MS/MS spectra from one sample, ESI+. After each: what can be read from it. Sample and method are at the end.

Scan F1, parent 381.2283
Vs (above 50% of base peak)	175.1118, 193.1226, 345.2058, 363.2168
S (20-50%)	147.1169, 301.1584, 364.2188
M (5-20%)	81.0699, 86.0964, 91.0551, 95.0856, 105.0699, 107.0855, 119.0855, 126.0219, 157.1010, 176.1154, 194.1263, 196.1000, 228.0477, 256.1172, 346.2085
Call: Mass differences fit H2O to 363.2168, 2 H2O to 345.2058. Fragments with one fitting formula: 157.1010 C12H13+, 147.1169 C11H15+, 119.0855 C9H11+, 107.0855 C8H11+, 105.0699 C8H9+, 95.0856 C7H11+, 91.0551 C7H7+, 86.0964 C5H12N+, 81.0699 C6H9+. Ranked ion formulas (unconfirmed): C22H29N4O2+ 0.46. Observed at 3.2 min.

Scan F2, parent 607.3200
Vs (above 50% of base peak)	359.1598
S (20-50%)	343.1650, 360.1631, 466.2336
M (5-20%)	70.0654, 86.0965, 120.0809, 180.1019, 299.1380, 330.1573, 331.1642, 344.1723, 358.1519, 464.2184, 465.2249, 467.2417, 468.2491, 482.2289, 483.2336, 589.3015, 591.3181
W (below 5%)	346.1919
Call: Fragments with one fitting formula: 120.0809 C8H10N+, 86.0965 C5H12N+, 70.0654 C4H8N+. Often a marker: 86.0965 (leucine or isoleucine immonium); isomers are possible. Observed at 3.2 min.

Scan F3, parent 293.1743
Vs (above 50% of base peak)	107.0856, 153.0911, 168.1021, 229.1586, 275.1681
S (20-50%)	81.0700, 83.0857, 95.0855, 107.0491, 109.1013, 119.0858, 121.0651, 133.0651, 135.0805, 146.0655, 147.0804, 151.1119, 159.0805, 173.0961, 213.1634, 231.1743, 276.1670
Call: Mass differences fit CH2O2 + H2O to 229.1586. Fragments with one fitting formula: 119.0858 C9H11+, 109.1013 C8H13+, 107.0856 C8H11+, 95.0855 C7H11+, 83.0857 C6H11+, 81.0700 C6H9+. Observed at 3.2 min.

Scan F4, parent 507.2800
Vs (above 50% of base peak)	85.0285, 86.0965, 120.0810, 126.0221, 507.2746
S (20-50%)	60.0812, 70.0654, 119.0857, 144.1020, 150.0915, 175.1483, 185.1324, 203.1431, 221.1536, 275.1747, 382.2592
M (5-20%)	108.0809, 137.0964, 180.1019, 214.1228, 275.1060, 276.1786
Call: Fragments with one fitting formula: 120.0810 C8H10N+, 119.0857 C9H11+, 108.0809 C7H10N+, 86.0965 C5H12N+, 85.0285 C4H5O2+, 70.0654 C4H8N+, 60.0812 C3H10N+. Often a marker: 120.0810 (phenylalanine immonium), 86.0965 (leucine or isoleucine immonium), 85.0285 (the acylcarnitine marker); isomers are possible. Observed at 3.2 min.

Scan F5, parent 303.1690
Vs (above 50% of base peak)	180.1020 [C10H14NO2+]
S (20-50%)	124.0759 [C7H10NO+]
M (5-20%)	126.0915 [C7H12NO+], 181.1055, 257.1282 [C15H17N2O2+ loss of C2H6O]
W (below 5%)	125.0848, 138.0914, 258.1320, 285.1222, 303.1676 [C17H23N2O3+ precursor]
Call: Tentative composition C17H23N2O3+. Confidence 0.53. Observed at 3.2 min.

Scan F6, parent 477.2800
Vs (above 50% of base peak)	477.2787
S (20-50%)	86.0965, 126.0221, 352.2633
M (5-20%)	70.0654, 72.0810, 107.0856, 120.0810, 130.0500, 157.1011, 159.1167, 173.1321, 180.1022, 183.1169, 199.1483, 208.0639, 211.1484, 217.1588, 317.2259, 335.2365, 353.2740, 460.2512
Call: Fragments with one fitting formula: 159.1167 C12H15+, 157.1011 C12H13+, 130.0500 C5H8NO3+, 120.0810 C8H10N+, 107.0856 C8H11+, 86.0965 C5H12N+, 72.0810 C4H10N+, 70.0654 C4H8N+. Often a marker: 120.0810 (phenylalanine immonium), 86.0965 (leucine or isoleucine immonium), 70.0654 (proline immonium); isomers are possible. Ranked ion formulas (unconfirmed): C26H41N2O4S+ 0.24. Observed at 3.2 min.

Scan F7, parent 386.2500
Vs (above 50% of base peak)	86.0965, 107.0855 [C8H11+], 315.1947 [C20H27O3+ loss of H9NO3]
S (20-50%)	70.0654, 72.0810, 107.0492 [C7H7O+], 109.1012 [C8H13+], 120.0811, 121.1012 [C9H13+], 147.0805 [C10H11O+], 229.1579, 269.1897 [C19H25O+], 275.1638 [C17H23O3+], 316.2032 [C20H28O3+•], 333.2115
M (5-20%)	93.0698 [C7H9+], 95.0856 [C7H11+], 105.0711 [C8H9+], 133.1030, 199.1513, 251.1787 [C19H23+], 287.2047
Call: Tentative composition C20H36NO6+. Confidence 0.76. Observed at 3.2 min.

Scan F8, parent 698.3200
Vs (above 50% of base peak)	450.1695
S (20-50%)	180.1019 [C10H14NO2+], 283.1434, 301.1537, 451.1737
M (5-20%)	225.1385, 257.1644 [C16H21N2O+], 271.1435, 284.1502, 285.1578, 303.1692 [C17H23N2O3+], 325.1541, 408.1589 [C19H26N3O5S+], 452.1698 [C25H26NO7+], 573.2371 [C28H37N4O7S+], 574.2422 [C33H36NO8+], 698.3211 [C35H48N5O8S+ precursor]
W (below 5%)	299.1384, 302.1574, 378.1484, 410.1741, 575.2491
Call: Ion C35H48N5O8S+, likely [M+H]+ of C35H47N5O8S; structure open. Likely class: Tetrapyrroles and derivatives. Confidence 0.85. Observed at 3.2 min.

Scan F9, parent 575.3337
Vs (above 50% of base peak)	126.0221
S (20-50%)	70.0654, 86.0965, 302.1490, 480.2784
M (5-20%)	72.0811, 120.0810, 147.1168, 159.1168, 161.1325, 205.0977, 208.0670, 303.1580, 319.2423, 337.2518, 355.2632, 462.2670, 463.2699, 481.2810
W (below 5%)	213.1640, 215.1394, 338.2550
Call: Fragments with one fitting formula: 161.1325 C12H17+, 159.1168 C12H15+, 147.1168 C11H15+, 120.0810 C8H10N+, 86.0965 C5H12N+, 72.0811 C4H10N+, 70.0654 C4H8N+. Often a marker: 86.0965 (leucine or isoleucine immonium), 70.0654 (proline immonium); isomers are possible. Observed at 3.2 min.

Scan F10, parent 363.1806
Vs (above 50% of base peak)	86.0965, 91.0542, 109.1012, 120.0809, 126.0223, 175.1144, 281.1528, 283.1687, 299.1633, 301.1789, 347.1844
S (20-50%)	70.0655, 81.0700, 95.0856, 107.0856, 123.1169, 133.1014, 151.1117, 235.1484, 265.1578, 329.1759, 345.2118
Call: Mass differences fit CH2O2 + H2O to 299.1633. Fragments with one fitting formula: 133.1014 C10H13+, 123.1169 C9H15+, 120.0809 C8H10N+, 109.1012 C8H13+, 107.0856 C8H11+, 95.0856 C7H11+, 91.0542 C7H7+, 86.0965 C5H12N+, 81.0700 C6H9+, 70.0655 C4H8N+. Often a marker: 120.0809 (phenylalanine immonium), 91.0542 (benzyl or tropylium), 86.0965 (leucine or isoleucine immonium); isomers are possible. Ranked ion formulas (unconfirmed): C21H23N4O2+ 0.45. Observed at 3.2 min.

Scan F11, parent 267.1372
Vs (above 50% of base peak)	107.0492 [C7H7O+]
S (20-50%)	133.0650 [C9H9O+], 267.1375 [C18H19O2+ precursor]
M (5-20%)	108.0525, 121.0649 [C8H9O+], 147.0806 [C10H11O+], 159.0804 [C11H11O+], 173.0962 [C12H13O+ loss of C6H6O]
W (below 5%)	134.0683, 135.0806
Call: Ion C18H19O2+, likely [M+H]+ of C18H18O2; structure open. Confidence 0.79. Observed at 3.2 min.
Ranked candidates for C18H18O2 [M+H]+: 4b,5,6,10b,11,12-hexahydrochrysene-2,8-diol, Oc1ccc2c(c1)CCC1c3ccc(O)cc3CCC21 0.08; Oc1ccc2c(c1)CCC1(C2)Cc2ccc(O)cc2C1 0.05; Oc1ccc2c(c1)CC1(CC2)Cc2ccc(O)cc2C1 0.04; not listed 0.83

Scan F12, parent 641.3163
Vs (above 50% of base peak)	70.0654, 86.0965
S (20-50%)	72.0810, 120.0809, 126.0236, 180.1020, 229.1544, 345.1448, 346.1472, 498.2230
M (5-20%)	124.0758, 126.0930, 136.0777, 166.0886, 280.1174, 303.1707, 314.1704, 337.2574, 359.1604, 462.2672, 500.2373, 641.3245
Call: Fragments with one fitting formula: 120.0809 C8H10N+, 86.0965 C5H12N+, 72.0810 C4H10N+, 70.0654 C4H8N+. Often a marker: 120.0809 (phenylalanine immonium), 86.0965 (leucine or isoleucine immonium), 70.0654 (proline immonium); isomers are possible. Observed at 3.3 min.

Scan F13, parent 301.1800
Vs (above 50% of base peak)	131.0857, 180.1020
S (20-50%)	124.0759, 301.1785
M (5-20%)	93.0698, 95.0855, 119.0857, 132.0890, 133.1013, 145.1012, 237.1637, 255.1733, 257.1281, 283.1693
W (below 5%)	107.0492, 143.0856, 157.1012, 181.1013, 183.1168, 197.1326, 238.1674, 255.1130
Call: Ion formula C19H25O3+; adduct and structure open. Observed at 3.3 min.

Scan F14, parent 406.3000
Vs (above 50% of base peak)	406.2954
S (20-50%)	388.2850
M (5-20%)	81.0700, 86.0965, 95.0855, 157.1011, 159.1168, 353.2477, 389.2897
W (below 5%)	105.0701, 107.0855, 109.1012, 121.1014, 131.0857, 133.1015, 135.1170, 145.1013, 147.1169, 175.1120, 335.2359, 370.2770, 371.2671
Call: Mass differences fit 2 H2O to 370.2770. Fragments with one fitting formula: 159.1168 C12H15+, 157.1011 C12H13+, 147.1169 C11H15+, 145.1013 C11H13+, 135.1170 C10H15+, 133.1015 C10H13+, 131.0857 C10H11+, 121.1014 C9H13+, 109.1012 C8H13+, 107.0855 C8H11+, 105.0701 C8H9+, 95.0855 C7H11+, 86.0965 C5H12N+, 81.0700 C6H9+. Often a marker: 86.0965 (leucine or isoleucine immonium); isomers are possible. Observed at 3.3 min.

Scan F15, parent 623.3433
Vs (above 50% of base peak)	466.2340 [C26H32N3O5+], 467.2390 [C26H33N3O5+•]
S (20-50%)	343.1652 [C19H23N2O4+], 468.2473 [C26H34N3O5+], 591.3178 [C33H43N4O6+ loss of CH4O]
M (5-20%)	70.0654 [C4H8N+], 86.0965 [C5H12N+], 180.1020 [C10H14NO2+], 299.1382 [C17H19N2O3+], 301.1539 [C17H21N2O3+], 303.1696 [C17H23N2O3+], 344.1719 [C16H26NO7+], 377.1704 [C19H25N2O6+], 394.2124 [C23H28N3O3+], 438.2026 [C24H28N3O5+], 500.2400, 592.3207
W (below 5%)	120.0810, 136.0763 [C8H10NO+], 373.1768, 469.2523, 470.2274 [C25H32N3O6+]
Call: Tentative composition C34H47N4O7+. Confidence 0.66. Observed at 3.3 min.

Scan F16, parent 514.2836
Vs (above 50% of base peak)	126.0220 [C2H8NO3S+]
S (20-50%)	353.2472 [C24H33O2+]
M (5-20%)	133.1013 [C10H13+], 147.1168 [C11H15+], 159.1167 [C12H15+], 161.1322 [C12H17+], 199.1483 [C15H19+], 208.0638 [C7H14NO4S+], 211.1482 [C16H19+], 213.1638 [C16H21+], 225.1635 [C17H21+], 227.1429 [C16H19O+], 229.1585 [C16H21O+], 243.1740 [C17H23O+], 335.2362 [C24H31O+], 337.2518 [C24H33O+], 354.2504, 462.2668, 478.2623 [C26H40NO5S+ loss of 2 H2O], 479.2657, 480.2764, 496.2729 [C26H42NO6S+ loss of H2O]
Call: Tentatively 7-oxo-taurodeoxycholate, CC(CCC(=O)NCCS(=O)(=O)O)C1CCC2C3C(=O)CC4CC(O)CCC4(C)C3CC(O)C12C (C26H43NO7S, [M+H]+). Likely class: Steroids and steroid derivatives. Confidence 0.50. Observed at 3.3 min.
Ranked candidates for C26H43NO7S [M+H]+: 7-oxo-taurodeoxycholate, CC(CCC(=O)NCCS(=O)(=O)O)C1CCC2C3C(=O)CC4CC(O)CCC4(C)C3CC(O)C12C 0.50; not listed 0.50

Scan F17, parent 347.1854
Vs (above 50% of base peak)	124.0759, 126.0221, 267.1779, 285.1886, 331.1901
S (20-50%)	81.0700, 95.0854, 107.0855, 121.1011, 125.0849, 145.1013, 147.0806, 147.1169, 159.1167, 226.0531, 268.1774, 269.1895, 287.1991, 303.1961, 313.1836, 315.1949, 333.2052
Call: Mass differences fit CO2 to 303.1961. Fragments with one fitting formula: 159.1167 C12H15+, 147.1169 C11H15+, 145.1013 C11H13+, 121.1011 C9H13+, 107.0855 C8H11+, 95.0854 C7H11+, 81.0700 C6H9+. Observed at 3.3 min.

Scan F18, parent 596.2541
Vs (above 50% of base peak)	126.0220 [C2H8NO3S+], 337.2520 [C24H33O+], 344.1707, 345.1745, 346.1783, 462.2672
S (20-50%)	208.0639 [C7H14NO4S+], 209.1325 [C16H17+], 227.1429 [C16H19O+], 319.2414 [C24H31+], 338.2552, 463.2707
M (5-20%)	159.1167 [C12H15+], 185.1325 [C14H17+], 199.1483 [C15H19+], 213.1639 [C16H21+], 227.1780 [C17H23+], 320.2445, 343.1649, 347.1811, 470.2559 [C24H40NO6S+], 480.2775 [C22H42NO10+]
Call: Tentatively 3-Sulfocholyltaurine, CC(CCC(=O)NCCS(=O)(=O)O)C1CCC2C3C(O)CC4CC(OS(=O)(=O)O)CCC4(C)C3CC(O)C12C or a related isomer (C26H45NO10S2, [M+H]+). Likely class: Steroids and steroid derivatives. Confidence 0.51. Observed at 3.3 min.
Ranked candidates for C26H45NO10S2 [M+H]+: 3-Sulfocholyltaurine, CC(CCC(=O)NCCS(=O)(=O)O)C1CCC2C3C(O)CC4CC(OS(=O)(=O)O)CCC4(C)C3CC(O)C12C 0.14; CC(CCC(=O)NCCS(=O)(=O)O)C1CCC2C3C(OS(=O)(=O)O)CC4CC(O)CCC4(C)C3CC(O)C12C 0.06; CC(CCC(=O)NCCS(=O)(=O)O)C1CCC2C3C(OS(=O)(=O)O)C(O)C4CC(O)CCC4(C)C3CCC12C 0.03; not listed 0.77

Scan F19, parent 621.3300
Vs (above 50% of base peak)	373.1757 [C20H25N2O5+]
S (20-50%)	374.1789, 464.2184 [C26H30N3O5+], 465.2245 [C28H33O6+], 466.2328 [C26H32N3O5+]
M (5-20%)	299.1379 [C17H19N2O3+], 343.1651 [C19H23N2O4+], 346.1912 [C22H24N3O+], 348.2067 [C22H26N3O+], 406.2126 [C24H28N3O3+], 496.2445, 497.2512 [C29H37O7+], 589.3016 [C33H41N4O6+ loss of CH4O], 591.3165 [C33H43N4O6+ loss of CH2O]
W (below 5%)	86.0965 [C5H12N+], 180.1020 [C10H14NO2+], 301.1537, 333.1825, 357.1444 [C19H21N2O5+], 358.1511, 467.2393 [C28H35O6+], 590.3050
Call: Tentative composition C34H45N4O7+. Confidence 0.74. Observed at 3.3 min.

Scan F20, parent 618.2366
Vs (above 50% of base peak)	148.0040
S (20-50%)	70.0654 [C4H8N+], 86.0965 [C5H12N+], 395.2556, 520.2715 [C26H43NNaO6S+ loss of H2O4S]
M (5-20%)	72.0810 [C4H10N+], 120.0659 [C4H10NO3+], 120.0810 [C8H10N+], 136.0760 [C8H10NO+], 217.1185 [C12H18NaO2+], 396.2589, 484.2480, 502.2604, 521.2748
W (below 5%)	126.0236, 180.1048, 337.2511, 359.2409, 377.2506, 485.2517, 538.2844 [C26H45NNaO7S+ loss of SO3]
Call: Tentatively 3-Sulfocholyltaurine, CC(CCC(=O)NCCS(=O)(=O)O)C1CCC2C3C(O)CC4CC(OS(=O)(=O)O)CCC4(C)C3CC(O)C12C or a related isomer (C26H45NO10S2, [M+Na]+). Likely class: Steroids and steroid derivatives. Confidence 0.51. Observed at 3.4 min.
Ranked candidates for C26H45NO10S2 [M+Na]+: 3-Sulfocholyltaurine, CC(CCC(=O)NCCS(=O)(=O)O)C1CCC2C3C(O)CC4CC(OS(=O)(=O)O)CCC4(C)C3CC(O)C12C 0.13; CC(CCC(=O)NCCS(=O)(=O)O)C1CCC2C3C(OS(=O)(=O)O)CC4CC(O)CCC4(C)C3CC(O)C12C 0.09; CC(CCC(=O)NCCS(=O)(=O)O)C1CCC2C3C(OS(=O)(=O)O)C(O)C4CC(O)CCC4(C)C3CCC12C 0.07; not listed 0.71

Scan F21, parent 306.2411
Vs (above 50% of base peak)	91.0542 [C7H7+], 306.2419 [C19H32NO2+ precursor]
S (20-50%)	214.1804 [C12H24NO2+ loss of C7H8]
M (5-20%)	58.0656 [C3H8N+], 180.1019 [C10H14NO2+], 181.1057, 215.1432, 217.1586 [C15H21O+ loss of C4H11NO]
W (below 5%)	81.0700 [C6H9+], 92.0574, 95.0856 [C7H11+], 105.0701 [C8H9+], 107.0856 [C8H11+], 119.0854 [C9H11+], 124.0759 [C7H10NO+], 131.0871, 164.0704 [C9H10NO2+], 173.1325 [C13H17+], 197.1326, 215.1834, 243.1378, 261.1525
Call: Ion C19H32NO2+, likely [M]+ of C19H32NO2; structure open. This scan alone may not settle the call. Confidence 0.81. Observed at 3.4 min.
Ranked candidates for C19H32NO2 [M]+: C[N+](C)(CCCCCCCCCC(=O)O)Cc1ccccc1 (in silico) 0.17; not listed 0.83

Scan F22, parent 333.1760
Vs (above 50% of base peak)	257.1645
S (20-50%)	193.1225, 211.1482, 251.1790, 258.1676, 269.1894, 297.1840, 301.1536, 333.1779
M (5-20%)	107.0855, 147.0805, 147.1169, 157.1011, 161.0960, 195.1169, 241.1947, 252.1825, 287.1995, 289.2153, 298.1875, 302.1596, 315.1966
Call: Fragments with one fitting formula: 147.1169 C11H15+, 107.0855 C8H11+. Observed at 3.4 min.

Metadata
Sample origin: Mus musculus
Mass spectrometer: Q Exactive
Study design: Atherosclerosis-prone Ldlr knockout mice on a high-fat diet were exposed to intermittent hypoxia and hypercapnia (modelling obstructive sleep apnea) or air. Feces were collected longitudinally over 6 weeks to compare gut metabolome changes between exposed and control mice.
Time: age 11 weeks
Material: feces
Genotype: Ldlr knockout
Health: healthy
Method: RPLC positive mode Q Exactive
Treatment: air (control)
Medium: high-fat diet
Project: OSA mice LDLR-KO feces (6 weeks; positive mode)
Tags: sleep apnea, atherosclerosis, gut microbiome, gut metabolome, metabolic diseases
